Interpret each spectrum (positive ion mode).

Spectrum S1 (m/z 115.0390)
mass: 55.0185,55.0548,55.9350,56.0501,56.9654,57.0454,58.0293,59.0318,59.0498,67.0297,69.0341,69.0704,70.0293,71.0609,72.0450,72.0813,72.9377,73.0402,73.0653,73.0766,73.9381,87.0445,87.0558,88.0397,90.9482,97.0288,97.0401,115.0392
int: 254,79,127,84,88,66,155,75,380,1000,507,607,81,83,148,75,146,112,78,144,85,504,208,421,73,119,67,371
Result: Ion C5H7O3+, likely [M+H]+ of C5H6O3; structure open. Retention time: 4.6 min.

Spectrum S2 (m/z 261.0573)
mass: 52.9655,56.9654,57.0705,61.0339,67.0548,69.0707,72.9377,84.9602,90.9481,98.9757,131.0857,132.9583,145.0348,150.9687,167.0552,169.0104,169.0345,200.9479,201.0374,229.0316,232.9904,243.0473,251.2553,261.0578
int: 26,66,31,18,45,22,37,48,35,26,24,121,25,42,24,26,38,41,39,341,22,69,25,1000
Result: Ion C8H14NaO8+, likely [M+Na]+ of C8H14O8; structure open. Retention time: 4.6 min.
Peak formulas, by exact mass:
- 57.0705 = C4H9+
- 67.0548 = C5H7+
- 69.0707 = C5H9+
- 167.0552 = C5H11O6+
- 169.0104 = C5H6NaO5+
- 169.0345 = C4H9O7+
- 201.0374 = C6H10NaO6+
- 229.0316 = C7H10NaO7+
- 243.0473 = C8H12NaO7+
- 261.0578 = precursor
Possible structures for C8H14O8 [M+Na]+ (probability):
- mucic acid dimethyl ester, COC(=O)C(O)C(O)C(O)C(O)C(=O)OC 23%
- something else 77%

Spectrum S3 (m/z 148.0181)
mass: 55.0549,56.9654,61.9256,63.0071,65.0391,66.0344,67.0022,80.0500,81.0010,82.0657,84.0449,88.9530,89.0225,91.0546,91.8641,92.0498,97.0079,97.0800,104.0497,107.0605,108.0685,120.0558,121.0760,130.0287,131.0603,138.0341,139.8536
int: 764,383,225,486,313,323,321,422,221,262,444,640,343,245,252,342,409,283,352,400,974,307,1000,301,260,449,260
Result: Small ions: 84.0449 C4H6NO+, 80.0500 C5H6N+, 66.0344 C4H4N+, 65.0391 C5H5+, 55.0549 C4H7+. Retention time: 4.6 min.

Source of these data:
Sample origin: Arabidopsis thaliana
Instrument: Q Exactive
Sample metadata: time: 0 h after wounding; genotype: wild type (Col); treatment: wounding; extract: methanol-water (1:1); setting: ambient light; material: leaves; method: C18 reverse phase, positive ESI, Q Exactive
Dataset: Athaliana WT mutant 0-6h positive mode
